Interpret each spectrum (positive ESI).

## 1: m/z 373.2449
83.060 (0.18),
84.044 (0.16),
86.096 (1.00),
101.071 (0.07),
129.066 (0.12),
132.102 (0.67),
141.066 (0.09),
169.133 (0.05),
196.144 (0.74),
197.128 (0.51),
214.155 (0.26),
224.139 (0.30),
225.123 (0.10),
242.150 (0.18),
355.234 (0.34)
Tentatively Gln-Leu-Ile, CCC(C)C(NC(=O)C(CC(C)C)NC(=O)C(N)CCC(N)=O)C(=O)O or a related isomer (C17H32N4O5, [M+H]+). Class: Carboxylic acids and derivatives. Estimated probability 0.52. Retention 2.2 min.
Ranked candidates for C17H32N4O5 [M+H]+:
- 0.13 Gln-Ile-Leu, CCC(C)C(NC(=O)C(N)CCC(N)=O)C(=O)NC(CC(C)C)C(=O)O
- 0.12 Gln-Leu-Leu, CC(C)CC(NC(=O)C(CC(C)C)NC(=O)C(N)CCC(N)=O)C(=O)O
- 0.08 Gln-Leu-Ile, CCC(C)C(NC(=O)C(CC(C)C)NC(=O)C(N)CCC(N)=O)C(=O)O
- 0.06 Gln-Ile-Ile, CCC(C)C(NC(=O)C(NC(=O)C(N)CCC(N)=O)C(C)CC)C(=O)O
- 0.61 not listed
Peaks:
- 83.060 = C4H7N2+
- 84.044 = C4H6NO+
- 86.096 = C5H12N+
- 101.071 = C4H9N2O+
- 129.066 = C5H9N2O2+
- 132.102 = C6H14NO2+
- 141.066 = C6H9N2O2+
- 169.133 = C9H17N2O+
- 196.144 = C10H18N3O+
- 197.128 = C10H17N2O2+
- 214.155 = C10H20N3O2+
- 224.139 = C11H18N3O2+
- 225.123 = C11H17N2O3+
- 242.150 = C11H20N3O3+
- 355.234 = C17H31N4O4+ loss of H2O

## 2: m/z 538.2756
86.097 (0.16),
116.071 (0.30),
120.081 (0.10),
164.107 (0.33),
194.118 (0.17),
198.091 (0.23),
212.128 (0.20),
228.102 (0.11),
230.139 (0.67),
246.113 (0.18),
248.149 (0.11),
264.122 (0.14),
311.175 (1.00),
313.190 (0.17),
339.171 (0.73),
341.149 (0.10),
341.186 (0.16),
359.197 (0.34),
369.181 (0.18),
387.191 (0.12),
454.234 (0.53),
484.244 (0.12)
Likely formula C26H39N3O9 ([M+H]+, ion C26H40N3O9+). Estimated probability 0.76. Retention 2.1 min.
Ranked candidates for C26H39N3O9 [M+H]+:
- 0.10 CC(C)CC(NCC(=O)C(O)C(O)C(O)CO)C(=O)NC(Cc1ccccc1)C(=O)N1CCCC1C(=O)O (in silico)
- 0.90 not listed
Peaks:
- 86.097 = C5H12N+
- 116.071 = C5H10NO2+
- 120.081 = C8H10N+
- 164.107 = C10H14NO+
- 194.118 = C11H16NO2+
- 198.091 = C13H12NO+
- 212.128 = C11H18NO3+
- 228.102 = C14H14NO2+
- 230.139 = C11H20NO4+
- 246.113 = C14H16NO3+
- 248.149 = C11H22NO5+
- 264.122 = C14H18NO4+
- 311.175 = C19H23N2O2+
- 313.190 = C19H25N2O2+
- 341.186 = C20H25N2O3+
- 359.197 = C20H27N2O4+
- 387.191 = C21H27N2O5+
- 454.234 = C25H32N3O5+ loss of CH8O4
- 484.244 = C26H34N3O6+ loss of 3 H2O

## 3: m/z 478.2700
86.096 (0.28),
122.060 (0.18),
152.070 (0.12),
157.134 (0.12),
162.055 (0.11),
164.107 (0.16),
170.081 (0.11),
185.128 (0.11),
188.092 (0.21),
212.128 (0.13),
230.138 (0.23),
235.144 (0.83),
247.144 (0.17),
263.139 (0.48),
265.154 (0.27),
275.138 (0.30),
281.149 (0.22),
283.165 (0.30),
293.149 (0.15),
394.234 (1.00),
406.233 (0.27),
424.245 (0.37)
Low-mass fragments fit 170.081 C8H12NO3+, 157.134 C8H17N2O+, 86.096 C5H12N+. Often a marker: 86.096 (leucine or isoleucine immonium); isomers are possible. No formula scored well. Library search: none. Retention 2.2 min.

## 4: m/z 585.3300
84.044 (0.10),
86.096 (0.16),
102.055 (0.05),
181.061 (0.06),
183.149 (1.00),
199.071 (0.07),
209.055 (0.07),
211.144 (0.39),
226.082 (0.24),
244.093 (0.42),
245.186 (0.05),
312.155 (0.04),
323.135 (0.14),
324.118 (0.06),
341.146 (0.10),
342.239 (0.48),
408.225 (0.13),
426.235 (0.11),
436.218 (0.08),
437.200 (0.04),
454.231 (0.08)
Low-mass fragments fit 102.055 C4H8NO2+, 86.096 C5H12N+, 84.044 C4H6NO+. Often a marker: 86.096 (leucine or isoleucine immonium); isomers are possible. No formula scored well. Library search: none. Retention 2.3 min.

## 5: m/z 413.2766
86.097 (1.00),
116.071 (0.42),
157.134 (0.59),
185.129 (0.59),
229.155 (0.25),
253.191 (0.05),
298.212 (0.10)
Tentatively CCC(C)C(N)C(=O)NC(CC(C)C)C(=O)NC(C)C(=O)N1CCCC1C(=O)O or a related isomer (C20H36N4O5, [M+H]+). Class: Polypeptides. Estimated probability 0.52. Retention 2.4 min.
Peaks:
- 86.097 = C5H12N+
- 116.071 = C5H10NO2+
- 157.134 = C8H17N2O+
- 185.129 = C9H17N2O2+
- 229.155 = C11H21N2O3+
- 253.191 = C14H25N2O2+
- 298.212 = C15H28N3O3+

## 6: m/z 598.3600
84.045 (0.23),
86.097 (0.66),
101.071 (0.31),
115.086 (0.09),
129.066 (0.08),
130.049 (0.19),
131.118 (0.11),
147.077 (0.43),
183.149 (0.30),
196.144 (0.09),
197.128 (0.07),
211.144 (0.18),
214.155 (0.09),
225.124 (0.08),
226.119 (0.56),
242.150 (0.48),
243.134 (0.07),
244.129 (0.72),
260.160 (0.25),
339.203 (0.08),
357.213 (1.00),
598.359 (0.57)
Low-mass fragments fit 147.077 C5H11N2O3+, 130.049 C5H8NO3+, 129.066 C5H9N2O2+, 115.086 C5H11N2O+, 101.071 C4H9N2O+, 86.097 C5H12N+, 84.045 C4H6NO+. Often a marker: 86.097 (leucine or isoleucine immonium), 84.045 (glutamate or glutamine fragment); isomers are possible. No formula scored well. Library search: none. Retention 2.2 min.

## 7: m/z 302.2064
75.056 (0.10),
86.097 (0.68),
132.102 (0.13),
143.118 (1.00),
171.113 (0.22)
Tentatively Gly-Leu-Ile, CCC(C)C(NC(=O)C(CC(C)C)NC(=O)CN)C(=O)O or a related isomer (C14H27N3O4, [M+H]+). Estimated probability 0.50. Retention 2.2 min.
Ranked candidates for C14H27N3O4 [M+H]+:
- 0.17 Gly-Ile-Ile, CCC(C)C(NC(=O)C(NC(=O)CN)C(C)CC)C(=O)O
- 0.05 Gly-Leu-Ile, CCC(C)C(NC(=O)C(CC(C)C)NC(=O)CN)C(=O)O
- 0.04 Gly-Ile-Leu, CCC(C)C(NC(=O)CN)C(=O)NC(CC(C)C)C(=O)O
- 0.74 not listed
Peaks:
- 75.056 = C2H7N2O+
- 86.097 = C5H12N+
- 132.102 = C6H14NO2+
- 143.118 = C7H15N2O+
- 171.113 = C8H15N2O2+

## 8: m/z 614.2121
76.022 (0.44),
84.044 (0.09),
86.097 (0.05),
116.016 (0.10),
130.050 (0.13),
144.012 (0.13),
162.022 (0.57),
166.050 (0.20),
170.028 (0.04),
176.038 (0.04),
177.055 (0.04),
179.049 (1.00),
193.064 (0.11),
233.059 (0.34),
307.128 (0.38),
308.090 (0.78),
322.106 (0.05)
Best ion formula, uncertain: C25H36N5O11S+. Class: Carboxylic acids and derivatives. Estimated probability 0.56. Retention 2.4 min.
Peaks:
- 76.022 = C2H6NS+
- 84.044 = C4H6NO+
- 86.097 = C5H12N+
- 116.016 = C4H6NOS+
- 130.050 = C5H8NO3+
- 144.012 = C5H6NO2S+
- 162.022 = C5H8NO3S+
- 166.050 = C8H8NO3+
- 170.028 = C7H8NO2S+
- 176.038 = C6H10NO3S+
- 177.055 = C10H9O3+
- 307.128 = C15H19N2O5+
- 322.106 = C11H20N3O6S+

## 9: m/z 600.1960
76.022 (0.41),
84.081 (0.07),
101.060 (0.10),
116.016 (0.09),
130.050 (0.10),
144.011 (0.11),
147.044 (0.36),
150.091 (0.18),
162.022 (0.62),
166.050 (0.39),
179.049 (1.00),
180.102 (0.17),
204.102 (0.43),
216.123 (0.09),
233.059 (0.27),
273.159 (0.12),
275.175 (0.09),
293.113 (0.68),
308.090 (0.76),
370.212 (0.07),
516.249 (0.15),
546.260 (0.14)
Low-mass fragments fit 150.091 C9H12NO+, 130.050 C5H8NO3+, 101.060 C5H9O2+, 84.081 C5H10N+. No formula scored well. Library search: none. Retention 2.4 min.

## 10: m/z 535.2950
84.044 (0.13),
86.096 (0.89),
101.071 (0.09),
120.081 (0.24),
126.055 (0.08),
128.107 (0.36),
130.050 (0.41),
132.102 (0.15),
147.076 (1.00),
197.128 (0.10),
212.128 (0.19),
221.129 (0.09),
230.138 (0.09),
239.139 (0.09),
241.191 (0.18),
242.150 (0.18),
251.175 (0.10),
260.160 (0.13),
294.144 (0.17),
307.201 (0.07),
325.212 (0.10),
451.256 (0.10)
Best ion formula, uncertain: C23H43N4O10+. Estimated probability 0.58. Retention 2.3 min.
Peaks:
- 84.044 = C4H6NO+
- 86.096 = C5H12N+
- 101.071 = C4H9N2O+
- 120.081 = C8H10N+
- 126.055 = C6H8NO2+
- 128.107 = C7H14NO+
- 130.050 = C5H8NO3+
- 132.102 = C6H14NO2+
- 147.076 = C5H11N2O3+
- 197.128 = C10H17N2O2+
- 212.128 = C11H18NO3+
- 221.129 = C12H17N2O2+
- 230.138 = C11H20NO4+
- 239.139 = C12H19N2O3+
- 241.191 = C13H25N2O2+
- 242.150 = C11H20N3O3+
- 251.175 = C14H23N2O2+
- 260.160 = C11H22N3O4+
- 294.144 = C14H20N3O4+
- 307.201 = C17H27N2O3+
- 325.212 = C17H29N2O4+

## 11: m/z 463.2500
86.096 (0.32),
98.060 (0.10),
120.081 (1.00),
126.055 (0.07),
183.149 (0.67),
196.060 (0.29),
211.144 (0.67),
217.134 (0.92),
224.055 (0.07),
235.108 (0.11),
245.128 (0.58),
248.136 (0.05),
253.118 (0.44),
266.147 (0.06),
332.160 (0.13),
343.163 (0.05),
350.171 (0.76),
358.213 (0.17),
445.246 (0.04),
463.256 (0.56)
Low-mass fragments fit 120.081 C8H10N+, 98.060 C5H8NO+, 86.096 C5H12N+. Often a marker: 120.081 (phenylalanine immonium), 86.096 (leucine or isoleucine immonium); isomers are possible. No formula scored well. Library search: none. Retention 2.4 min.

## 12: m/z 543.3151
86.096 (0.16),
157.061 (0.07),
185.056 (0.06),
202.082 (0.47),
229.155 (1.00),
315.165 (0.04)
Likely formula C24H42N6O8 ([M+H]+, ion C24H43N6O8+). Estimated probability 0.78. Retention 2.3 min.
Peaks:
- 86.096 = C5H12N+
- 157.061 = C6H9N2O3+
- 185.056 = C7H9N2O4+
- 202.082 = C7H12N3O4+
- 229.155 = C11H21N2O3+
- 315.165 = C13H23N4O5+

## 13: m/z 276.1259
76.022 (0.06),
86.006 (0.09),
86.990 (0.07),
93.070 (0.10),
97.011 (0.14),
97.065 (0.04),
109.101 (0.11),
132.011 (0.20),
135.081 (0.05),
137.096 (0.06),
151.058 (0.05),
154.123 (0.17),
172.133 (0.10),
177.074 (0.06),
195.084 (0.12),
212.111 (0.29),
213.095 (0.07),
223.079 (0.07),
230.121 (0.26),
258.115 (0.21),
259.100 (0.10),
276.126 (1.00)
[M+H]+ of C12H21NO4S; best candidate, uncertain: 2-(7-carboxyheptyl)-1,3-thiazolidine-4-carboxylic acid, O=C(O)CCCCCCCC1NC(C(=O)O)CS1. Class: Carboxylic acids and derivatives. Estimated probability 0.68. Retention 2.3 min.
Ranked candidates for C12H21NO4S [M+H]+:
- 0.68 2-(7-carboxyheptyl)-1,3-thiazolidine-4-carboxylic acid, O=C(O)CCCCCCCC1NC(C(=O)O)CS1
- 0.32 not listed
Peaks:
- 76.022 = C2H6NS+
- 86.006 = C3H4NS+
- 86.990 = C3H3OS+
- 93.070 = C7H9+
- 97.011 = C5H5S+
- 97.065 = C6H9O+
- 109.101 = C8H13+
- 132.011 = C4H6NO2S+
- 135.081 = C9H11O+
- 137.096 = C9H13O+
- 151.058 = C9H11S+
- 154.123 = C9H16NO+
- 172.133 = C9H18NO2+
- 177.074 = C11H13S+ loss of CH9NO4
- 195.084 = C11H15OS+ loss of CH7NO3
- 212.111 = C11H18NOS+ loss of CH2O2 + H2O
- 213.095 = C11H17O2S+ loss of CH5NO2
- 223.079 = C12H15O2S+ loss of 2 H2O + NH3
- 230.121 = C11H20NO2S+ loss of CH2O2
- 258.115 = C12H20NO3S+ loss of H2O
- 259.100 = C12H19O4S+ loss of NH3
- 276.126 = precursor

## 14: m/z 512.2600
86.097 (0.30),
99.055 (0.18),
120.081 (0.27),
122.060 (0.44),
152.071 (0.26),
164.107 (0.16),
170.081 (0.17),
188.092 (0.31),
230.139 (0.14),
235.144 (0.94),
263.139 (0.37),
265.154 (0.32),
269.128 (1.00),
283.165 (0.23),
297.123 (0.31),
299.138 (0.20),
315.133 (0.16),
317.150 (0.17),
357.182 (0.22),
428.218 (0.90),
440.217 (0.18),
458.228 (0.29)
Likely formula C24H37N3O9 ([M+H]+, ion C24H38N3O9+). This scan alone may not settle the call. Estimated probability 0.78. Retention 2.4 min.
Peaks:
- 86.097 = C5H12N+
- 99.055 = C4H7N2O+
- 120.081 = C8H10N+
- 122.060 = C7H8NO+
- 152.071 = C8H10NO2+
- 164.107 = C10H14NO+
- 170.081 = C8H12NO3+
- 188.092 = C8H14NO4+
- 230.139 = C11H20NO4+
- 235.144 = C13H19N2O2+
- 263.139 = C14H19N2O3+
- 265.154 = C14H21N2O3+
- 269.128 = C16H17N2O2+
- 283.165 = C14H23N2O4+
- 317.150 = C17H21N2O4+
- 428.218 = C23H30N3O5+ loss of CH8O4
- 440.217 = C24H30N3O5+ loss of H8O4
- 458.228 = C24H32N3O6+ loss of 3 H2O

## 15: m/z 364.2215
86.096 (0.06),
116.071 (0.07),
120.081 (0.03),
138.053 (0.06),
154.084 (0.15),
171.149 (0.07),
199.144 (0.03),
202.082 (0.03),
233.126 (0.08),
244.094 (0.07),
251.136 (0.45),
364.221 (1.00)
Tentatively diprotin A, CCC(C)C(N)C(=O)N1CCCC1C(=O)NC(C(=O)O)C(C)CC or a related isomer (C17H31N3O4, [M+Na]+). Estimated probability 0.57. Retention 2.3 min.
Ranked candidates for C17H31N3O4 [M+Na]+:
- 0.18 diprotin A, CCC(C)C(N)C(=O)N1CCCC1C(=O)NC(C(=O)O)C(C)CC
- 0.82 not listed
Peaks:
- 86.096 = C5H12N+
- 116.071 = C5H10NO2+
- 120.081 = C8H10N+
- 138.053 = C5H9NNaO2+
- 154.084 = C6H13NNaO2+
- 171.149 = C9H19N2O+
- 199.144 = C10H19N2O2+
- 202.082 = C7H12N3O4+
- 233.126 = C11H18N2NaO2+
- 251.136 = C11H20N2NaO3+
- 364.221 = precursor

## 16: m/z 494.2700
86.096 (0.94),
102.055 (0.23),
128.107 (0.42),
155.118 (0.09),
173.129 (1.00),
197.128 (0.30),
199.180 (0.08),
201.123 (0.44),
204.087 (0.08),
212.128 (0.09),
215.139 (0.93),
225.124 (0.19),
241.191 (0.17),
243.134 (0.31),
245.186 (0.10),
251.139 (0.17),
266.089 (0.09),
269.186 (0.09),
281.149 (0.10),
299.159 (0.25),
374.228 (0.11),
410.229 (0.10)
Likely formula C21H39N3O10 ([M+H]+, ion C21H40N3O10+). Estimated probability 0.85. Retention 2.3 min.
Peaks:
- 86.096 = C5H12N+
- 102.055 = C4H8NO2+
- 128.107 = C7H14NO+
- 155.118 = C8H15N2O+
- 173.129 = C8H17N2O2+
- 197.128 = C10H17N2O2+
- 199.180 = C11H23N2O+
- 201.123 = C9H17N2O3+
- 204.087 = C8H14NO5+
- 212.128 = C11H18NO3+
- 215.139 = C10H19N2O3+
- 225.124 = C11H17N2O3+
- 241.191 = C13H25N2O2+
- 243.134 = C11H19N2O4+
- 245.186 = C12H25N2O3+
- 251.139 = C13H19N2O3+
- 269.186 = C14H25N2O3+
- 299.159 = C14H23N2O5+
- 374.228 = C17H32N3O6+
- 410.229 = C20H32N3O6+ loss of CH8O4

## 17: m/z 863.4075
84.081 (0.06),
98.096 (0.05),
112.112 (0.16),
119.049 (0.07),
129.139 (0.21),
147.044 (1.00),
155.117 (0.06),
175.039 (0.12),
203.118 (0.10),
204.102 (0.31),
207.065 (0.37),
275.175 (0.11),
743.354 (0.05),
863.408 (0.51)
Low-mass fragments fit 129.139 C7H17N2+, 112.112 C7H14N+, 84.081 C5H10N+. No formula scored well. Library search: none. Retention 2.4 min.

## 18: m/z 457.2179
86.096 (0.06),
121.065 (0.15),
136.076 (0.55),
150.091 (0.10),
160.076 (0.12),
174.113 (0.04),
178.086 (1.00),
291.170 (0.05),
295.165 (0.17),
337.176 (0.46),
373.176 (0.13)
Likely formula C21H32N2O9 ([M+H]+, ion C21H33N2O9+). Estimated probability 0.79. Retention 2.3 min.
Peaks:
- 86.096 = C5H12N+
- 121.065 = C8H9O+
- 136.076 = C8H10NO+
- 150.091 = C9H12NO+
- 160.076 = C10H10NO+
- 174.113 = C8H16NO3+
- 178.086 = C10H12NO2+
- 291.170 = C16H23N2O3+
- 295.165 = C15H23N2O4+
- 337.176 = C17H25N2O5+
- 373.176 = C20H25N2O5+ loss of CH8O4

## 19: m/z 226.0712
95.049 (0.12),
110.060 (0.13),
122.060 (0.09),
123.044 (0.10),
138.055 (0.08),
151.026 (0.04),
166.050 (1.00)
[M+H]+ of C10H11NO5; best candidate, uncertain: HDMBOA, COc1ccc2c(c1)OC(O)C(=O)N2OC. Estimated probability 0.66. Retention 2.4 min.
Ranked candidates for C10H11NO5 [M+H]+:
- 0.66 HDMBOA, COc1ccc2c(c1)OC(O)C(=O)N2OC
- 0.04 4-hydroxy-2,7-dimethoxy-1,4-benzoxazin-3-one, COc1ccc2c(c1)OC(OC)C(=O)N2O
- 0.03 COC(=O)C(=O)Nc1cc(OC)ccc1O (in silico)
- 0.27 not listed
Peaks:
- 95.049 = C6H7O+
- 110.060 = C6H8NO+
- 122.060 = C7H8NO+
- 123.044 = C7H7O2+
- 138.055 = C7H8NO2+ loss of C3H4O3
- 166.050 = C8H8NO3+ loss of C2H4O2

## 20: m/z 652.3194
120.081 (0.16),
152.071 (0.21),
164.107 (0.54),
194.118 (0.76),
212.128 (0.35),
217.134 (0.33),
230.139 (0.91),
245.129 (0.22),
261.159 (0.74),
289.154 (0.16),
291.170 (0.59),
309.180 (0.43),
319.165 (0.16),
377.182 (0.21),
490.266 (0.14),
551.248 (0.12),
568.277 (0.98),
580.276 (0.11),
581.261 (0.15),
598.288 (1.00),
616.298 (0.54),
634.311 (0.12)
Likely formula C30H45N5O11 ([M+H]+, ion C30H46N5O11+). Estimated probability 0.73. Retention 2.2 min.
Peaks:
- 120.081 = C8H10N+
- 152.071 = C8H10NO2+
- 164.107 = C10H14NO+
- 194.118 = C11H16NO2+
- 212.128 = C11H18NO3+
- 217.134 = C13H17N2O+
- 230.139 = C11H20NO4+
- 245.129 = C14H17N2O2+
- 261.159 = C15H21N2O2+
- 289.154 = C16H21N2O3+
- 291.170 = C16H23N2O3+
- 309.180 = C16H25N2O4+
- 319.165 = C17H23N2O4+
- 490.266 = C24H36N5O6+
- 581.261 = C30H37N4O8+ loss of H9NO3
- 598.288 = C30H40N5O8+ loss of 3 H2O
- 616.298 = C30H42N5O9+ loss of 2 H2O
- 634.311 = C30H44N5O10+ loss of H2O

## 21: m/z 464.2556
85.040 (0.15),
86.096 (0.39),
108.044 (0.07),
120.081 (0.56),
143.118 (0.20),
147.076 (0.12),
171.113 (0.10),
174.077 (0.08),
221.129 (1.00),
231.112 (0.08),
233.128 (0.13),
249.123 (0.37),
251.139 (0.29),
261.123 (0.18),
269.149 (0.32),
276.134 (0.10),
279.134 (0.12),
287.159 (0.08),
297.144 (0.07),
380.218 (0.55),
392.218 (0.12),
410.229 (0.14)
Low-mass fragments fit 171.113 C8H15N2O2+, 147.076 C5H11N2O3+, 120.081 C8H10N+, 86.096 C5H12N+, 85.040 C3H5N2O+. Often a marker: 120.081 (phenylalanine immonium), 86.096 (leucine or isoleucine immonium); isomers are possible. No formula scored well. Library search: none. Retention 2.2 min.

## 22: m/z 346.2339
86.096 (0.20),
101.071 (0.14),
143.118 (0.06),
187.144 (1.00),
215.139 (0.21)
Tentatively Thr-Ile-Leu, CCC(C)C(NC(=O)C(N)C(C)O)C(=O)NC(CC(C)C)C(=O)O or a related isomer (C16H31N3O5, [M+H]+). Class: Polypeptides. Estimated probability 0.51. Retention 2.2 min.
Ranked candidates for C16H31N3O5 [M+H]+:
- 0.09 Thr-Ile-Leu, CCC(C)C(NC(=O)C(N)C(C)O)C(=O)NC(CC(C)C)C(=O)O
- 0.05 Thr-Ile-Ile, CCC(C)C(NC(=O)C(NC(=O)C(N)C(C)O)C(C)CC)C(=O)O
- 0.05 Thr-Leu-Leu, CC(C)CC(NC(=O)C(CC(C)C)NC(=O)C(N)C(C)O)C(=O)O
- 0.04 Thr-Leu-Ile, CCC(C)C(NC(=O)C(CC(C)C)NC(=O)C(N)C(C)O)C(=O)O
- 0.77 not listed
Peaks:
- 86.096 = C5H12N+
- 101.071 = C4H9N2O+
- 143.118 = C7H15N2O+
- 187.144 = C9H19N2O2+
- 215.139 = C10H19N2O3+

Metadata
Organism: Zea mays, Bacillus subtilis
Instrument: Q-Exactive
Preparation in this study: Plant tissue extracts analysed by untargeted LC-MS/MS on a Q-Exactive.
Sample metadata: time: time point T1; material: seed
Study: Corn Time Laps II
